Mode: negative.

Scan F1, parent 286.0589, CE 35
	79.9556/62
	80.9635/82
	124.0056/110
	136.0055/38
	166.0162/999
C8H16NO8S-; most likely C8H17NO8S as [M-H]-. No structure assigned. Observed at 7.4 min.

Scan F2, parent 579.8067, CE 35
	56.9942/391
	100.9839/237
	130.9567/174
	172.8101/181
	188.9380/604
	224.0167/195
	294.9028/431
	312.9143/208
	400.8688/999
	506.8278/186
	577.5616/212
Likely inorganic or metal-containing ion. Estimated probability 0.80. Observed at 18.3 min.

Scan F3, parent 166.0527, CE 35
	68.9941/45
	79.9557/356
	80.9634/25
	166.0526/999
Likely inorganic or metal-containing ion. This scan alone may not settle the call. Estimated probability 0.78. Observed at 5.5 min.

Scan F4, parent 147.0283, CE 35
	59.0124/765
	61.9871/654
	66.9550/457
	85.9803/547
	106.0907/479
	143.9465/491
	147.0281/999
Likely inorganic or metal-containing ion. Estimated probability 0.65. Observed at 26.9 min.

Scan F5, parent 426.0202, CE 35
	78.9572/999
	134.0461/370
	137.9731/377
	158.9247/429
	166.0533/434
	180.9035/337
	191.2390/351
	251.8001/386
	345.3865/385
Composition C10H14N5O10P2-; not identified further. Much of the strong signal is not assigned to this ion. Observed at 13.4 min.

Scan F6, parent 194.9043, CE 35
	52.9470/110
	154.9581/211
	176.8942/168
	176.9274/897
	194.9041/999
Likely inorganic or metal-containing ion. This scan alone may not settle the call. Estimated probability 0.78. The spectrum may be mixed. Observed at 23.4 min.

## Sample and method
Organism or sample type: Mus musculus
Instrument: Thermo Q Exactive Orbitrap
Study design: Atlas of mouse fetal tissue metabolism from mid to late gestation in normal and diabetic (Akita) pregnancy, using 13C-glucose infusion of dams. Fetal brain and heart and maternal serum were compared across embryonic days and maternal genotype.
Treatment: 13C-glucose infusion of dam for 3 hours
Time: embryonic day 15
Health: diabetic pregnancy (hyperglycemic)
Genotype: Akita diabetic dam
Material: fetal brain
Project: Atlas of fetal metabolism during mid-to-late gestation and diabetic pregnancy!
